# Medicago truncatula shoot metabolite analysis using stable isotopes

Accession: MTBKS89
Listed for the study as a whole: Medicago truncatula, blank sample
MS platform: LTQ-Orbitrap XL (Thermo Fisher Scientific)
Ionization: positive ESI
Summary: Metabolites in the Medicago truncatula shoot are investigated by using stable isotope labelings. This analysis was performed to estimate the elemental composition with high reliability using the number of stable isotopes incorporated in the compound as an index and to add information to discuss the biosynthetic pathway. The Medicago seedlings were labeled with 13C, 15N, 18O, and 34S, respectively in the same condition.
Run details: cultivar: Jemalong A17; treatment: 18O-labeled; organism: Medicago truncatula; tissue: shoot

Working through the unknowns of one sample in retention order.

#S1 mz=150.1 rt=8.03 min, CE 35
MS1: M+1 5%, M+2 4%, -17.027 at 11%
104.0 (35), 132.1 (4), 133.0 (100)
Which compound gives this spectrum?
Best ion formula, uncertain: C5H12NO2S+. This spectrum alone may not be enough to confirm it.

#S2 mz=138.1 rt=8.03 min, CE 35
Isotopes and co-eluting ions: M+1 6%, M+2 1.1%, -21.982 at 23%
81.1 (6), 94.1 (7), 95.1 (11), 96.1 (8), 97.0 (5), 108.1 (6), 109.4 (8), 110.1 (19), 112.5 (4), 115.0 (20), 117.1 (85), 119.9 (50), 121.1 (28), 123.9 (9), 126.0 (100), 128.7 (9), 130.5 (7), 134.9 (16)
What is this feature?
Best ion formula, uncertain: C7H8NO2+. This spectrum alone may not be enough to confirm it.

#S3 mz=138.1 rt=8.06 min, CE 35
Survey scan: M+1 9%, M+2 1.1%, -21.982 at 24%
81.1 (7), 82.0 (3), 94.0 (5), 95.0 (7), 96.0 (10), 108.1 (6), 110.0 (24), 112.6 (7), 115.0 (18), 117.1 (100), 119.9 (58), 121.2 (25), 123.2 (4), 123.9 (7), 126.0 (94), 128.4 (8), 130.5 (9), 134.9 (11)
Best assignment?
Best ion formula, uncertain: C7H8NO2+. This spectrum alone may not be enough to confirm it.

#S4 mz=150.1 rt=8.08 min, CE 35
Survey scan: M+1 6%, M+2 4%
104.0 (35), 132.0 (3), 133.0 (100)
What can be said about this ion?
Best ion formula, uncertain: C5H12NO2S+. This spectrum alone may not be enough to confirm it.

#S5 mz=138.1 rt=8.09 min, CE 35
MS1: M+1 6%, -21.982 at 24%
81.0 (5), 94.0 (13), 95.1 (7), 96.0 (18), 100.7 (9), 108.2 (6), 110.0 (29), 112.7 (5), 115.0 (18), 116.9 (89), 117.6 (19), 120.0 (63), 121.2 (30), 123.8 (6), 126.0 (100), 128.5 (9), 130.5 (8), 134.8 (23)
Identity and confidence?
Best ion formula, uncertain: C7H8NO2+. This spectrum alone may not be enough to confirm it.

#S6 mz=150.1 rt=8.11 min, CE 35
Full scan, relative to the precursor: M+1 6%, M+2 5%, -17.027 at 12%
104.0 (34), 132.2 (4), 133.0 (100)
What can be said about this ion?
Best ion formula, uncertain: C5H12NO2S+. This spectrum alone may not be enough to confirm it.

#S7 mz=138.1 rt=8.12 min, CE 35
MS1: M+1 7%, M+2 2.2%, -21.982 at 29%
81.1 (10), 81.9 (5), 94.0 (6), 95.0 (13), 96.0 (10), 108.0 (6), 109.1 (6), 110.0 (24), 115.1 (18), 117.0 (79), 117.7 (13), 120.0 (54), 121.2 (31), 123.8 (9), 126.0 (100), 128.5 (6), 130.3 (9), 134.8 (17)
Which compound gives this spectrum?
Best ion formula, uncertain: C7H8NO2+. This spectrum alone may not be enough to confirm it.

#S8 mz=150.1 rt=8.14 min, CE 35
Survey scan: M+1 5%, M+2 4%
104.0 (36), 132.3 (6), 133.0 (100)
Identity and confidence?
Best ion formula, uncertain: C5H12NO2S+. This spectrum alone may not be enough to confirm it.

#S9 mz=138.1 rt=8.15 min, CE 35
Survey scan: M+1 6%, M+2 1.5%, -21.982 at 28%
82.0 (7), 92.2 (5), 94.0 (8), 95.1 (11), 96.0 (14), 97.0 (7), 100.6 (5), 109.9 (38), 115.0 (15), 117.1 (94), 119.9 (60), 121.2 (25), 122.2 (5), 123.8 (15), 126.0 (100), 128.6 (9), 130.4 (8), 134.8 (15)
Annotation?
Best ion formula, uncertain: C7H8NO2+. This spectrum alone may not be enough to confirm it.

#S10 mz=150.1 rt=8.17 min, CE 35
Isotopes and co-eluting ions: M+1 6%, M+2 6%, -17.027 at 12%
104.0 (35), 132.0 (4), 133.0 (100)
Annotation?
Best ion formula, uncertain: C5H12NO2S+. This spectrum alone may not be enough to confirm it.

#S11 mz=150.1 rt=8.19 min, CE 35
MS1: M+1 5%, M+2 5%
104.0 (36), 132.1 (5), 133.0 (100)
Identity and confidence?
Best ion formula, uncertain: C5H12NO2S+. This spectrum alone may not be enough to confirm it.

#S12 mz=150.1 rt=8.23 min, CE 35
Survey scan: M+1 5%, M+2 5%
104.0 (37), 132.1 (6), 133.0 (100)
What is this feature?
Best ion formula, uncertain: C5H12NO2S+. This spectrum alone may not be enough to confirm it.

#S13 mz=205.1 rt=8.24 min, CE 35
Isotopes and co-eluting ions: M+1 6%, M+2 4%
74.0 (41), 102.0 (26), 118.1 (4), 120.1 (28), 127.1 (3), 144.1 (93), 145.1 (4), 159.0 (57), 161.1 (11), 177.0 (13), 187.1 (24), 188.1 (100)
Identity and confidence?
Best ion formula, uncertain: C7H13N2O5+. This spectrum alone may not be enough to confirm it.

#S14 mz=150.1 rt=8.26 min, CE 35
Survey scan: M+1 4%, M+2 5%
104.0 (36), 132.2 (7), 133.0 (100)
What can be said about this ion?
Best ion formula, uncertain: C5H12NO2S+. This spectrum alone may not be enough to confirm it.

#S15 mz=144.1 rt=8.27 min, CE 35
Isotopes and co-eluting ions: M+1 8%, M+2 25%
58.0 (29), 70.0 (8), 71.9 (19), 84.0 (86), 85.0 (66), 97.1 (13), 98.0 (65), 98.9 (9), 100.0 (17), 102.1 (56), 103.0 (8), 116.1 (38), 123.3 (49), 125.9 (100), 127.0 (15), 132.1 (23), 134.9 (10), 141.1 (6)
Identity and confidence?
Best ion formula, uncertain: C7H14NO2+. This spectrum alone may not be enough to confirm it.

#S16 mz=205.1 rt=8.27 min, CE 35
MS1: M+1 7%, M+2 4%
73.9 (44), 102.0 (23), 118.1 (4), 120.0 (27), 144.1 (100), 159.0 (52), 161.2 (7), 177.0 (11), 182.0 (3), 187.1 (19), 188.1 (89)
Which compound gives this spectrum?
Best ion formula, uncertain: C7H13N2O5+. This spectrum alone may not be enough to confirm it.

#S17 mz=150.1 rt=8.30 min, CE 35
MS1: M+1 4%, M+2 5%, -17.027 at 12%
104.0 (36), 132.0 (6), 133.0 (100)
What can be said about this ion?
Best ion formula, uncertain: C5H12NO2S+. This spectrum alone may not be enough to confirm it.

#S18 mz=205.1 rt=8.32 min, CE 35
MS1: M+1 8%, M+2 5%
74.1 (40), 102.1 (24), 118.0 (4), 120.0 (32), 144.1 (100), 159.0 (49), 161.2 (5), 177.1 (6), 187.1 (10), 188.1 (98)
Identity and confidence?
Best ion formula, uncertain: C7H13N2O5+. This spectrum alone may not be enough to confirm it.

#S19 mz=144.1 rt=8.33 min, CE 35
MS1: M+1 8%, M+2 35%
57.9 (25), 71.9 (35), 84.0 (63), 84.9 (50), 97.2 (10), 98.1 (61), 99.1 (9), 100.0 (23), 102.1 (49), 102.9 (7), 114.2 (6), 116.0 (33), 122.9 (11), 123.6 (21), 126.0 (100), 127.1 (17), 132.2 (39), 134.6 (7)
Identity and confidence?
Best ion formula, uncertain: C7H14NO2+. This spectrum alone may not be enough to confirm it.

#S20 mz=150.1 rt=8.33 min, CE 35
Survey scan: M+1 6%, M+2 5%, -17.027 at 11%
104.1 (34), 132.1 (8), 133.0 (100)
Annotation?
Best ion formula, uncertain: C5H12NO2S+. This spectrum alone may not be enough to confirm it.

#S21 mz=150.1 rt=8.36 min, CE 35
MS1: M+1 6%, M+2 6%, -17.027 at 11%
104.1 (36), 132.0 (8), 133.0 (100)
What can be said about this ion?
Best ion formula, uncertain: C5H12NO2S+. This spectrum alone may not be enough to confirm it.

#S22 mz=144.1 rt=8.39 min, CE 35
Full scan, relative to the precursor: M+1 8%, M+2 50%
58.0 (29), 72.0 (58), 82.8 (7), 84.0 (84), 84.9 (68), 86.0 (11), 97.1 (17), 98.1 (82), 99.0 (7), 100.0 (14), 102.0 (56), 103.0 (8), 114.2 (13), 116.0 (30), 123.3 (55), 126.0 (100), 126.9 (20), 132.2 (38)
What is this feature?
Best ion formula, uncertain: C7H14NO2+. This spectrum alone may not be enough to confirm it.

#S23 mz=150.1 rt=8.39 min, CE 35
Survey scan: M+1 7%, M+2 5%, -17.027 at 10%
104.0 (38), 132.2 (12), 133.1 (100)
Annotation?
Best ion formula, uncertain: C5H12NO2S+. This spectrum alone may not be enough to confirm it.

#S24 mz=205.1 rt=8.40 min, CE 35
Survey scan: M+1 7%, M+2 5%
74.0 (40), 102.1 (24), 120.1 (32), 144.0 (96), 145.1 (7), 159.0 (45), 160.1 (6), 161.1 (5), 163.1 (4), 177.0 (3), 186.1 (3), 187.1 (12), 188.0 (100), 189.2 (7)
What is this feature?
Best ion formula, uncertain: C7H13N2O5+. This spectrum alone may not be enough to confirm it.

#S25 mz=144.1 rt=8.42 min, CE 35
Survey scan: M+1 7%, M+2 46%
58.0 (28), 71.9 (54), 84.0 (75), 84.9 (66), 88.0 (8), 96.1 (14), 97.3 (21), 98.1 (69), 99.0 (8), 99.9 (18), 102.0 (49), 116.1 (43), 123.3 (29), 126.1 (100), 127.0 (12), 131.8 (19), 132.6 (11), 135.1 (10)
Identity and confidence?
Best ion formula, uncertain: C7H14NO2+. This spectrum alone may not be enough to confirm it.
